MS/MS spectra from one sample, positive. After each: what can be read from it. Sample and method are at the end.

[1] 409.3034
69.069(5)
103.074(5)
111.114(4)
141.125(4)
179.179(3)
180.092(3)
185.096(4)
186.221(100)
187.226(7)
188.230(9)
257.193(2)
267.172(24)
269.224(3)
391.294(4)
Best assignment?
Tentative formulas, best first: C23H41N2O4+ (47% of fragment height). Top candidate: [M+H]+ of C23H40N2O4. Assuming C23H41N2O4+: fragment formulas: 391.294 C23H39N2O3+, 186.221 C12H28N+, 69.069 C5H9+. It comes off at 8.5 min.

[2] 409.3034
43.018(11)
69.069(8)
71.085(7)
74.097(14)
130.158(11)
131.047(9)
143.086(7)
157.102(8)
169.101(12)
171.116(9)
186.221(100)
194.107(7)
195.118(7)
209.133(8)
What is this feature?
By mass alone: 169.101 C13H13+, 157.102 C12H13+, 143.086 C11H11+, 130.158 C8H20N+, 74.097 C4H12N+, 71.085 C5H11+, 43.018 C2H3O+. It comes off at 8.5 min.

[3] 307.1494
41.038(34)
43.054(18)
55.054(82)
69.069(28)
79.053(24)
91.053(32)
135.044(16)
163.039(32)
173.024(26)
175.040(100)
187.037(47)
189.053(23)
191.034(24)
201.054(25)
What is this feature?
By mass alone: 91.053 C7H7+, 79.053 C6H7+, 69.069 C5H9+, 55.054 C4H7+, 43.054 C3H7+, 41.038 C3H5+. It comes off at 8.5 min.

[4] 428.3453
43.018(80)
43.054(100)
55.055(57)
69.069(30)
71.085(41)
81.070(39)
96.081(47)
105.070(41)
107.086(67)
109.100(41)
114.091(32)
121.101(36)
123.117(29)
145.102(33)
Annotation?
By mass alone: 123.117 C9H15+, 121.101 C9H13+, 107.086 C8H11+, 105.070 C8H9+, 96.081 C6H10N+, 81.070 C6H9+, 71.085 C5H11+, 69.069 C5H9+, 55.055 C4H7+, 43.054 C3H7+, 43.018 C2H3O+. Tentative formulas, best first: C23H46N3O4+ (88% of fragment height). It comes off at 8.5 min.

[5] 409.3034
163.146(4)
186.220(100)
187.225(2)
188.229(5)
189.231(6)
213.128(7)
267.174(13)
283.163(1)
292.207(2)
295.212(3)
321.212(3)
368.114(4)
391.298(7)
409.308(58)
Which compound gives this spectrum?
Tentative formulas, best first: C23H41N2O4+ (48% of fragment height). It comes off at 8.5 min.

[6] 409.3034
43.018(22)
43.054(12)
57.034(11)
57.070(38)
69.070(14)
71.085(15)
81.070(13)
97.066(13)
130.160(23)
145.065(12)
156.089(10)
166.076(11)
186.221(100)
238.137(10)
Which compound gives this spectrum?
By mass alone: 130.160 C8H20N+, 97.066 C6H9O+, 81.070 C6H9+, 71.085 C5H11+, 69.070 C5H9+, 57.070 C4H9+, 57.034 C3H5O+, 43.054 C3H7+, 43.018 C2H3O+. Tentative formulas, best first: C23H41N2O4+ (85% of fragment height). It comes off at 8.5 min.

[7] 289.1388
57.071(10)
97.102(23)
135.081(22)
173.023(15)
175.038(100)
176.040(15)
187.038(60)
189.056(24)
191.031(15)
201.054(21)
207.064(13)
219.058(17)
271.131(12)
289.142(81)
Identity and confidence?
By mass alone: 97.102 C7H13+, 57.071 C4H9+. It comes off at 8.5 min.

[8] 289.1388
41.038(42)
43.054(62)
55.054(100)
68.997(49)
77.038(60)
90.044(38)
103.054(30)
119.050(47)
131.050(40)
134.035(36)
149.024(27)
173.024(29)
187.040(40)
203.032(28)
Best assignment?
By mass alone: 103.054 C8H7+, 77.038 C6H5+, 55.054 C4H7+, 43.054 C3H7+, 41.038 C3H5+. Tentative formulas, best first: C12H21N2O6+ (77% of fragment height). It comes off at 8.5 min.

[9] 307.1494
43.054(18) "C3H7+"
55.054(100) "C4H7+"
57.069(20) "C4H9+"
69.069(31) "C5H9+"
79.054(24) "C6H7+"
105.070(19) "C8H9+"
119.049(23) "C8H7O+"
131.050(22) "C9H7O+"
173.024(44)
175.039(58)
187.039(75)
189.055(21)
191.034(23)
201.054(36)
Annotation?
Best ion formula, uncertain: C15H24NaO5+. This spectrum alone may not be enough to confirm it. Estimated probability 0.61. It comes off at 8.5 min.

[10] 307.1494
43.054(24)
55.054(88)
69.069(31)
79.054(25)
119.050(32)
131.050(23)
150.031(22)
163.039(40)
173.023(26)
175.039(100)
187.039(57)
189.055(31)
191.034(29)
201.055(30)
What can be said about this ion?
By mass alone: 79.054 C6H7+, 69.069 C5H9+, 55.054 C4H7+, 43.054 C3H7+. It comes off at 8.5 min.

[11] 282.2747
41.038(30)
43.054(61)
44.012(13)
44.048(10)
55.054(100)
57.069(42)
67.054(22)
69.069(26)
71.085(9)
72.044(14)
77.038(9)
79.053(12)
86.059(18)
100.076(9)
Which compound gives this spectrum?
By mass alone: 79.053 C6H7+, 77.038 C6H5+, 72.044 C3H6NO+, 71.085 C5H11+, 69.069 C5H9+, 67.054 C5H7+, 57.069 C4H9+, 55.054 C4H7+, 44.048 C2H6N+, 43.054 C3H7+, 41.038 C3H5+. It comes off at 8.5 min.

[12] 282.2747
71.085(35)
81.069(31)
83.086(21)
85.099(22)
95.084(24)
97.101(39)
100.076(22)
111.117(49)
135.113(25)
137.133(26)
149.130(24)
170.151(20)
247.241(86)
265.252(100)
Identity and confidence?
By mass alone: 81.069 C6H9+, 71.085 C5H11+. It comes off at 8.6 min.

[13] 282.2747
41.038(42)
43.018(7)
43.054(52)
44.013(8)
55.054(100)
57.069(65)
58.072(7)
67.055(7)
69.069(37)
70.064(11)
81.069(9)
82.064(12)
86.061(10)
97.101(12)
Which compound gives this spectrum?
By mass alone: 81.069 C6H9+, 70.064 C4H8N+, 69.069 C5H9+, 67.055 C5H7+, 57.069 C4H9+, 55.054 C4H7+, 43.054 C3H7+, 43.018 C2H3O+, 41.038 C3H5+. It comes off at 8.6 min.

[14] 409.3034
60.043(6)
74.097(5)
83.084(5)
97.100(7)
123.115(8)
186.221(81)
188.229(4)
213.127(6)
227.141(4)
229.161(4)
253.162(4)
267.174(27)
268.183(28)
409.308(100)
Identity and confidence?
By mass alone: 97.100 C7H13+, 74.097 C4H12N+, 60.043 C2H6NO+. Tentative formulas, best first: C23H41N2O4+ (47% of fragment height). It comes off at 8.6 min.

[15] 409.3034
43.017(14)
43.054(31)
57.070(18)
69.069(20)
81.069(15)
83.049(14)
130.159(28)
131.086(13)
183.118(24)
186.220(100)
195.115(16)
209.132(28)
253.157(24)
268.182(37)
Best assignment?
By mass alone: 131.086 C10H11+, 130.159 C8H20N+, 57.070 C4H9+, 43.054 C3H7+, 43.017 C2H3O+. It comes off at 8.6 min.

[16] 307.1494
55.054(100) "C4H7+"
57.069(25) "C4H9+"
69.070(30) "C5H9+"
105.069(29) "C8H9+"
131.048(31)
157.027(33)
163.039(45) "C9H7O3+"
173.022(48)
174.030(21)
175.038(93)
187.040(84)
189.054(38)
191.033(37)
201.055(27)
Identity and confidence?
Best ion formula, uncertain: C15H24NaO5+. This spectrum alone may not be enough to confirm it. Estimated probability 0.56. It comes off at 8.6 min.

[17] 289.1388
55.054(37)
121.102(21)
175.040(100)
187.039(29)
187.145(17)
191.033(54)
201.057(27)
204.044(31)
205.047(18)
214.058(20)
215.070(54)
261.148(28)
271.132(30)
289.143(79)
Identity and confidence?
By mass alone: 55.054 C4H7+. It comes off at 8.6 min.

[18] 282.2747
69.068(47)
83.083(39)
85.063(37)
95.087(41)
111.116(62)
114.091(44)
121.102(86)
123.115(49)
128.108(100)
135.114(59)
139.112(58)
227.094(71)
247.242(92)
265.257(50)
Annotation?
Unknown. It comes off at 8.6 min.

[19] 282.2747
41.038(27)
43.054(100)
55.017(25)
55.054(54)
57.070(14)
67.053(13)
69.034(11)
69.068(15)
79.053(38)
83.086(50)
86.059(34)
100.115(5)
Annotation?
By mass alone: 79.053 C6H7+, 57.070 C4H9+, 55.054 C4H7+, 55.017 C3H3O+, 43.054 C3H7+, 41.038 C3H5+. It comes off at 8.6 min.

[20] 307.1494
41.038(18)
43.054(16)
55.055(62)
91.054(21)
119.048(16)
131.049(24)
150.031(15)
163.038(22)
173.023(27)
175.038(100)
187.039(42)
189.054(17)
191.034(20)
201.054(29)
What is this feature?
By mass alone: 91.054 C7H7+, 55.055 C4H7+, 43.054 C3H7+, 41.038 C3H5+. It comes off at 8.6 min.

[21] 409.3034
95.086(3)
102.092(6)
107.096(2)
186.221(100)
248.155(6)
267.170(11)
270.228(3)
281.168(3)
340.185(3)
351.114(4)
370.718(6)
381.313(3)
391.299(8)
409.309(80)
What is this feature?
By mass alone: 102.092 C5H12NO+. Tentative formulas, best first: C23H41N2O4+ (49% of fragment height). It comes off at 8.6 min.

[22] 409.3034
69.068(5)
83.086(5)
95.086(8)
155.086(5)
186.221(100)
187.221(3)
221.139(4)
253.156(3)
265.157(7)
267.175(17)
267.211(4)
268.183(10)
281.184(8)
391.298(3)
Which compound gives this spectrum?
By mass alone: 95.086 C7H11+, 83.086 C6H11+. Tentative formulas, best first: C23H41N2O4+ (48% of fragment height). It comes off at 8.6 min.

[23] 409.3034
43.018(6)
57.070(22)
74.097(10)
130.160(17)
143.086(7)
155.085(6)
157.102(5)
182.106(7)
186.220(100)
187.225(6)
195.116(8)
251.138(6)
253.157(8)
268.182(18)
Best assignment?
By mass alone: 157.102 C12H13+, 155.085 C12H11+, 143.086 C11H11+, 130.160 C8H20N+, 74.097 C4H12N+, 57.070 C4H9+, 43.018 C2H3O+. Tentative formulas, best first: C23H41N2O4+ (81% of fragment height). It comes off at 8.6 min.

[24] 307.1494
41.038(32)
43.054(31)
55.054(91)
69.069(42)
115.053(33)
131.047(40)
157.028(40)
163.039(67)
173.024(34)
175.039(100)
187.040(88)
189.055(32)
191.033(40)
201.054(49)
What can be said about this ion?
By mass alone: 69.069 C5H9+, 55.054 C4H7+, 43.054 C3H7+, 41.038 C3H5+. It comes off at 8.6 min.

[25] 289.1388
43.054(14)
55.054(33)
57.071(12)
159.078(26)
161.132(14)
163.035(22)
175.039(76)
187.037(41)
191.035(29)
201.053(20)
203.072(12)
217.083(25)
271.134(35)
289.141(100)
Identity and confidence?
By mass alone: 161.132 C12H17+, 57.071 C4H9+, 55.054 C4H7+, 43.054 C3H7+. It comes off at 8.6 min.

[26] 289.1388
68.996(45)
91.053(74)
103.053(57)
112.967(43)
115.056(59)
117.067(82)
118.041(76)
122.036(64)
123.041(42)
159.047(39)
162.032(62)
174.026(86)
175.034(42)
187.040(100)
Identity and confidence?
By mass alone: 91.053 C7H7+. It comes off at 8.7 min.

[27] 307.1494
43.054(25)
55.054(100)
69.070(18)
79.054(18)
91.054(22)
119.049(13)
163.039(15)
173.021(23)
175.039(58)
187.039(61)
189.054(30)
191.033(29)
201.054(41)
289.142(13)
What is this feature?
By mass alone: 91.054 C7H7+, 79.054 C6H7+, 69.070 C5H9+, 55.054 C4H7+, 43.054 C3H7+. It comes off at 8.7 min.

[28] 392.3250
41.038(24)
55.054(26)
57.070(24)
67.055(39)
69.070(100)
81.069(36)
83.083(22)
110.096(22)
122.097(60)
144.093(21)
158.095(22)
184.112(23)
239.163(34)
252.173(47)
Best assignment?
By mass alone: 122.097 C8H12N+, 110.096 C7H12N+, 81.069 C6H9+, 69.070 C5H9+, 67.055 C5H7+, 57.070 C4H9+, 55.054 C4H7+, 41.038 C3H5+. Tentative formulas, best first: C23H42N3O2+ (77% of fragment height). It comes off at 8.7 min.

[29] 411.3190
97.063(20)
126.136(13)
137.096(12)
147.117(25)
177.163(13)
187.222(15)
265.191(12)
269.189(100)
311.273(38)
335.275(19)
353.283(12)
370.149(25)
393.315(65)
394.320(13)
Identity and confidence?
By mass alone: 147.117 C11H15+, 137.096 C9H13O+. It comes off at 8.7 min.

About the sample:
Organism or sample type: Penicillium atrosanguineum
Mass spectrometer: 6545 Q-TOF LC/MS
Study design: Penicillium atrosanguineum was grown on various growth media and carbon sources to find what triggers production of the radical phoenicin. Extracts were analysed by LC-MS and molecular networking.
Preparation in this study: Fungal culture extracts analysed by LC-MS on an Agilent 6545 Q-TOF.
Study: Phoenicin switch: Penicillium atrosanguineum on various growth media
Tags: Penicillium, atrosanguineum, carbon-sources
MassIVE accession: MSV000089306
